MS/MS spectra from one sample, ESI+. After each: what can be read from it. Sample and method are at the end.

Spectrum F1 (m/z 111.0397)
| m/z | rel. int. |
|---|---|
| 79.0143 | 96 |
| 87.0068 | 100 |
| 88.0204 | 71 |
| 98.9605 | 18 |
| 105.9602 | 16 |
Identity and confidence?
Precursor loses CH4O to 79.0143. tR 6.0 min.

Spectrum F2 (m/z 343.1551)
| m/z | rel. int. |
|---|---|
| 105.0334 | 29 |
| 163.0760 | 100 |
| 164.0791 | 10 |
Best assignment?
Tentatively Di(propylene glycol) dibenzoate, CC(COCC(C)OC(=O)c1ccccc1)OC(=O)c1ccccc1 (C20H22O5, [M+H]+). A better scan would help confirm this. (p = 0.55). tR 6.3 min.
Peak formulas, by exact mass: 163.0760 = C10H11O2+; 105.0334 = C7H5O+
Ranked candidates for C20H22O5 [M+H]+: Di(propylene glycol) dibenzoate, CC(COCC(C)OC(=O)c1ccccc1)OC(=O)c1ccccc1 (55%); 2-(2-benzoyloxypropoxy)propyl benzoate, CC(COC(=O)c1ccccc1)OCC(C)OC(=O)c1ccccc1 (7%); 3-(3-benzoyloxypropoxy)propyl benzoate, O=C(OCCCOCCCOC(=O)c1ccccc1)c1ccccc1 (5%); other (33%)

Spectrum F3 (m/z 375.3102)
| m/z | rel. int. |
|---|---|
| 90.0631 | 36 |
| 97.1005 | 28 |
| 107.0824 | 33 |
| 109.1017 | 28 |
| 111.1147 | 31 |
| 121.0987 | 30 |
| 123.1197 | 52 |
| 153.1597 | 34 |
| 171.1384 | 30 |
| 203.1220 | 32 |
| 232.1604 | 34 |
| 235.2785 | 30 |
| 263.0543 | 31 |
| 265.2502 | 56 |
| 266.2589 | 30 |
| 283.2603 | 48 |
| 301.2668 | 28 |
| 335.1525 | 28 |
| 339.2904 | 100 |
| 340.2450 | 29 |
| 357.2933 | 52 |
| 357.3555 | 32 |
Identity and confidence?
Tentative composition C21H43O5+. Much of the strong signal is not assigned to this ion. tR 6.2 min.

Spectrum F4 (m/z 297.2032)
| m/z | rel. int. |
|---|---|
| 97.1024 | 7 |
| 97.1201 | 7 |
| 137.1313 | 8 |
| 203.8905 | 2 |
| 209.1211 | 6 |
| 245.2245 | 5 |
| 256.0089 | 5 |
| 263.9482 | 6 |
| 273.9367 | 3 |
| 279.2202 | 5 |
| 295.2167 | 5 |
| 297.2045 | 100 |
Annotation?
Ion formula C15H30NaO4+; adduct and structure open. This ion alone may not settle the call. tR 6.0 min.

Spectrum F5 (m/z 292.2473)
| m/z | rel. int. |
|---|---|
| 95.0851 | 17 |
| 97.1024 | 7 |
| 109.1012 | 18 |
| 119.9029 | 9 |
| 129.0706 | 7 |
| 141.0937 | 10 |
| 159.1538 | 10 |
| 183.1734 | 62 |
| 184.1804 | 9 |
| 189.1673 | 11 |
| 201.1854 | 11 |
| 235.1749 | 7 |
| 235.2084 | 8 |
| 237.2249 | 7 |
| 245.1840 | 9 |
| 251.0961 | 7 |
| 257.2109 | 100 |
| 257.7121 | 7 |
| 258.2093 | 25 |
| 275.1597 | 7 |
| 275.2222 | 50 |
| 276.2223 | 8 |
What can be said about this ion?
Tentatively the lipid MG 12:0 (C15H30O4, [M+NH4]+). (p = 0.62). tR 6.0 min.
Peak formulas, by exact mass: 275.2222 = C15H31O4+ (NH3 lost); 257.2109 = C15H29O3+ (H2O + NH3 lost); 201.1854 = C12H25O2+ (C3H9NO2 lost); 183.1734 = C12H23O+; 109.1012 = C8H13+; 97.1024 = C7H13+; 95.0851 = C7H11+

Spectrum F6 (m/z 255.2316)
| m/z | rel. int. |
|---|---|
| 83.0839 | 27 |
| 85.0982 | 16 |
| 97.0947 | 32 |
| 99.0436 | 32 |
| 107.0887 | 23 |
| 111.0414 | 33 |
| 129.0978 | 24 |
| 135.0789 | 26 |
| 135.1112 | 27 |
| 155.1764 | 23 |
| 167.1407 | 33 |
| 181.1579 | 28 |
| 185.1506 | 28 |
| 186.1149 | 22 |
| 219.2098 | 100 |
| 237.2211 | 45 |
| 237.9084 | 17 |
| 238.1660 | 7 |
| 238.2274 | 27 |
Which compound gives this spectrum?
Likely formula C16H30O2 ([M+H]+, ion C16H31O2+). Much of the strong signal is not assigned to this ion. tR 6.3 min.

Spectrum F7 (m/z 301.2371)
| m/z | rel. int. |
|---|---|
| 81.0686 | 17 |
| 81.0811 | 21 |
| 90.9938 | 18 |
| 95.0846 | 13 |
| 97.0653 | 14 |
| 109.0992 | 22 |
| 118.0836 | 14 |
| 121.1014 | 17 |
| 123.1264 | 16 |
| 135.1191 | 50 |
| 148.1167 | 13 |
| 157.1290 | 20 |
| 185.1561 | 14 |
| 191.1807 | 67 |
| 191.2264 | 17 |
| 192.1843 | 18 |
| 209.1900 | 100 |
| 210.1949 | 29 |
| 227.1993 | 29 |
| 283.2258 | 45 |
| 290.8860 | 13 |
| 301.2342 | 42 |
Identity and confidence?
Tentative composition C17H33O4+. A better scan would help confirm this. tR 6.3 min.

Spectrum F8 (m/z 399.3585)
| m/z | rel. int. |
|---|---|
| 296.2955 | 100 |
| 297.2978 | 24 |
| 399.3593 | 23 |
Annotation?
[M+H]+ of C23H46N2O3; probably pendecamaine, CCCCCCCCCCCCCCCC(=O)NCCC[N+](C)(C)CC(=O)[O-] or a near isomer. A better scan would help confirm this. (p = 0.75). tR 6.0 min.
Peak formulas, by exact mass: 296.2955 = C19H38NO+
Ranked candidates for C23H46N2O3 [M+H]+: pendecamaine, CCCCCCCCCCCCCCCC(=O)NCCC[N+](C)(C)CC(=O)[O-] (75%); other (25%)

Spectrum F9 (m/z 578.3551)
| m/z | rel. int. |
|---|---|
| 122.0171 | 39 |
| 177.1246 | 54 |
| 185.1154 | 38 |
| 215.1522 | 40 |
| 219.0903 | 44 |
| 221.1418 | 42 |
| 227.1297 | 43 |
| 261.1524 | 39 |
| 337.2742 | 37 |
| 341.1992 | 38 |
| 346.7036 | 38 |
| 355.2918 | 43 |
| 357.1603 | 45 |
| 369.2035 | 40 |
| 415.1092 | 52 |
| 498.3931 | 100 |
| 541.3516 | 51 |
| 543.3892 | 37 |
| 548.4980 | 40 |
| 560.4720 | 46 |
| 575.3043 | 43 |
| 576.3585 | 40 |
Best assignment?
Tentative composition C25H56NO11S+. A better scan would help confirm this. tR 6.1 min.

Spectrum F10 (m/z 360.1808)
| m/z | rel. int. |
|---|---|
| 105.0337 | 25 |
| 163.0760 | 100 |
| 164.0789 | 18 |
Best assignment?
Tentatively Di(propylene glycol) dibenzoate, CC(COCC(C)OC(=O)c1ccccc1)OC(=O)c1ccccc1 (C20H22O5, [M+NH4]+). Likely class: Benzene and substituted derivatives. (p = 0.63). tR 6.3 min.
Peak formulas, by exact mass: 163.0760 = C10H11O2+; 105.0337 = C7H5O+
Ranked candidates for C20H22O5 [M+NH4]+: Di(propylene glycol) dibenzoate, CC(COCC(C)OC(=O)c1ccccc1)OC(=O)c1ccccc1 (63%); 2-(2-benzoyloxypropoxy)propyl benzoate, CC(COC(=O)c1ccccc1)OCC(C)OC(=O)c1ccccc1 (14%); 2-(1-benzoyloxypropan-2-yloxy)propyl benzoate, CC(COC(=O)c1ccccc1)OC(C)COC(=O)c1ccccc1 (6%); 3-(3-benzoyloxypropoxy)propyl benzoate, O=C(OCCCOCCCOC(=O)c1ccccc1)c1ccccc1 (4%); other (13%)

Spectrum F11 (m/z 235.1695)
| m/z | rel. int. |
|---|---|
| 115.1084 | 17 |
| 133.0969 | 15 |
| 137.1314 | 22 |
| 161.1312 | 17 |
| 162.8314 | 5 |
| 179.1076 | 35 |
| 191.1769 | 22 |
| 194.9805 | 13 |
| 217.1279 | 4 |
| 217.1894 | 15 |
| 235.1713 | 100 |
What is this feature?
Tentative composition C15H23O2+. tR 6.1 min.

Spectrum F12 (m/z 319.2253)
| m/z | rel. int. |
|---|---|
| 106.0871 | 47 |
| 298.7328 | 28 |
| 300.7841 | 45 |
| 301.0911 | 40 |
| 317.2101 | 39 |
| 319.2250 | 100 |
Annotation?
Tentative composition C20H31O3+. A better scan would help confirm this. tR 6.1 min.

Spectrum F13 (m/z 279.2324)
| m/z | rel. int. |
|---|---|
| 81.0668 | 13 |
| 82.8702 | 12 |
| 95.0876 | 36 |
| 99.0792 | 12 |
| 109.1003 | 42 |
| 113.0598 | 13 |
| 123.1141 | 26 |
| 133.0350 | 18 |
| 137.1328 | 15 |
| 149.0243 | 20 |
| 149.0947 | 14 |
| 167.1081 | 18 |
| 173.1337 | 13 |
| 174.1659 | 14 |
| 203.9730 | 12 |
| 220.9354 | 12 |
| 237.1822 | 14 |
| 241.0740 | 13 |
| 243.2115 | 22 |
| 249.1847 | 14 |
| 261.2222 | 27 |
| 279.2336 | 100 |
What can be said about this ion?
Ion formula C18H31O2+; adduct and structure open. tR 6.1 min.

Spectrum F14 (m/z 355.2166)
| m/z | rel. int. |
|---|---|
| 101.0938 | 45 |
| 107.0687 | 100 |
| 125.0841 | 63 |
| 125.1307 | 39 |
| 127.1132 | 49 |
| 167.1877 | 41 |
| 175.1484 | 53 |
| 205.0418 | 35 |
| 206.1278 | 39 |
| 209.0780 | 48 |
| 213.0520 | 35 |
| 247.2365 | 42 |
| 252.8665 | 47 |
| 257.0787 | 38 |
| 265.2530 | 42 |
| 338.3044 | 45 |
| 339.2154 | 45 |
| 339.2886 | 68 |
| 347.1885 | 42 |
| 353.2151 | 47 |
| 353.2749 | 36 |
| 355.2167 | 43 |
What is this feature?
Tentative composition C16H35O6S+. A better scan would help confirm this. Much of the strong signal is not assigned to this ion. tR 6.2 min.

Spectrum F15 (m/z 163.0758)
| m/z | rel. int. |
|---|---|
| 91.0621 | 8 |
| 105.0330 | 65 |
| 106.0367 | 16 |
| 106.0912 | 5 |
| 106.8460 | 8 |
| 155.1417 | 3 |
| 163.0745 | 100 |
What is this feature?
Ion formula C10H11O2+; adduct and structure open. A better scan would help confirm this. (p = 0.97). tR 6.3 min.
Peak formulas, by exact mass: 163.0745 = precursor; 105.0330 = C7H5O+ (C3H6O lost)
Ranked candidates for C10H10O2 [M+H]+: Benzoylacetone, CC(=O)CC(=O)c1ccccc1 (37%); Allyl benzoate, C=CCOC(=O)c1ccccc1 (16%); other (47%)

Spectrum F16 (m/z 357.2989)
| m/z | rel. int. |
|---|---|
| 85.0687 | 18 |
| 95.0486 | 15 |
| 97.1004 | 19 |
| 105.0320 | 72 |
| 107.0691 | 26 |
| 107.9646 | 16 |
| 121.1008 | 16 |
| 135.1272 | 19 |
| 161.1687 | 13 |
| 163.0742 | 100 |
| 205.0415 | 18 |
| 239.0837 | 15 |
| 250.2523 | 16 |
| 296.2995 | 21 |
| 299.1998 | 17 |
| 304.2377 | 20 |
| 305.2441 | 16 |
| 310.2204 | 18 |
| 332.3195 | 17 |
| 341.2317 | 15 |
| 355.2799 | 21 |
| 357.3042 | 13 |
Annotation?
Tentative composition C21H41O4+. A better scan would help confirm this. tR 6.1 min.

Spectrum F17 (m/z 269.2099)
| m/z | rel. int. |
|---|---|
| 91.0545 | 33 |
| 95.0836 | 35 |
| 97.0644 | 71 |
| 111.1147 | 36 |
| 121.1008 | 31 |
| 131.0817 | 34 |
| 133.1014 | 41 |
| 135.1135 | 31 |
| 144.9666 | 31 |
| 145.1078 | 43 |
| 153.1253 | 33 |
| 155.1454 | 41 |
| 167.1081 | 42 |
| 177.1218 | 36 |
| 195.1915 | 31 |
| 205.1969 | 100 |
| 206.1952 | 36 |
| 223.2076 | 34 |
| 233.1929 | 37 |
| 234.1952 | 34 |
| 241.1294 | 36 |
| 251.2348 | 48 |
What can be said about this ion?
Tentative composition C16H29O3+. Much of the strong signal is not assigned to this ion. tR 6.2 min.

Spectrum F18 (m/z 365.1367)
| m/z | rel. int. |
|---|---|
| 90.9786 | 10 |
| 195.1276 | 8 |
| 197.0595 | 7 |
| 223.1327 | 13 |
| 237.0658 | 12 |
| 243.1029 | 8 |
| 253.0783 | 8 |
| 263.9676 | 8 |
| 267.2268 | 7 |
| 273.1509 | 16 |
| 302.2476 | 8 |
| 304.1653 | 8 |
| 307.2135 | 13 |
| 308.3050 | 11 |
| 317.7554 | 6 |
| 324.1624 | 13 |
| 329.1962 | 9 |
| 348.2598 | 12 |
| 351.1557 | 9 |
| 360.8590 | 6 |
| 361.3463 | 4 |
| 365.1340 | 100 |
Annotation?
Ion formula C20H22NaO5+; adduct and structure open. This ion alone may not settle the call. tR 6.2 min.

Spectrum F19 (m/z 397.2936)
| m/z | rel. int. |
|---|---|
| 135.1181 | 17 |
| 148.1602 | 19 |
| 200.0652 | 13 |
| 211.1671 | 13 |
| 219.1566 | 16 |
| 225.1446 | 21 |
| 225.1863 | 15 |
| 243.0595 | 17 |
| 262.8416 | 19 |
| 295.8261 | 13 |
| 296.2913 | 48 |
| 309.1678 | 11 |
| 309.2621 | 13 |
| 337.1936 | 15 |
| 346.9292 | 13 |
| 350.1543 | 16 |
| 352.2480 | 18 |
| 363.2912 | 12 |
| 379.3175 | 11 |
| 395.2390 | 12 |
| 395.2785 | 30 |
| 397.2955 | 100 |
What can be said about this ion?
Tentative composition C21H42NaO5+. This ion alone may not settle the call. tR 6.2 min.

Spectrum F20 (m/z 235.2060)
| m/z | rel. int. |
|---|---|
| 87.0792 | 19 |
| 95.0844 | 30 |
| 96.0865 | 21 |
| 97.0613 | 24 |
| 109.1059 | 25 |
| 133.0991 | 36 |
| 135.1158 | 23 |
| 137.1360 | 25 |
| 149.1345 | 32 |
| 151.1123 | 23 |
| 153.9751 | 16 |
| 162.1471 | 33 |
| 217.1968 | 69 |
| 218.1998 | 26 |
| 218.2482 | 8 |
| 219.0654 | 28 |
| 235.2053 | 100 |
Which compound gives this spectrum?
Tentative composition C16H27O+. tR 6.0 min.

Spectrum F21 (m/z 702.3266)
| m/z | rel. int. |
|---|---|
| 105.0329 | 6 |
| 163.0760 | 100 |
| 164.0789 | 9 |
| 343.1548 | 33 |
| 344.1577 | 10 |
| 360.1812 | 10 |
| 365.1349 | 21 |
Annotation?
Likely formula C20H22O5 ([2M+NH4]+, ion C40H48NO10+). This ion alone may not settle the call. (p = 0.83). tR 6.3 min.
Peak formulas, by exact mass: 360.1812 = C20H26NO5+; 343.1548 = C20H23O5+; 163.0760 = C10H11O2+; 105.0329 = C7H5O+

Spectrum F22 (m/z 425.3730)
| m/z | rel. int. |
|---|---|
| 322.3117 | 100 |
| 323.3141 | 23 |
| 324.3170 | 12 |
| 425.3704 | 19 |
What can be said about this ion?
Likely formula C25H48N2O3 ([M+H]+, ion C25H49N2O3+). A better scan would help confirm this. (p = 0.76). tR 6.2 min.
Peak formulas, by exact mass: 425.3704 = precursor; 322.3117 = C21H40NO+
Ranked candidates: CCCCCCCCC=CCCCCCCCC(=O)NCCC[N+](C)(C)CC(=O)[O-] as [M+H]+ (14%); CCCCCCCCC=CCCCCCCCC(=O)NCCC[N+](C)(C)CC(=O)O as [M]+ (6%); other (80%)

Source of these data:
Organism or sample type: Homo sapiens
Mass spectrometer: maXis
This injection: time: week 5.5; treatment: common beauty products applied; method: C18 positive ESI, maXis Q-TOF; material: skin swab, Arm; clinical group: healthy
Title: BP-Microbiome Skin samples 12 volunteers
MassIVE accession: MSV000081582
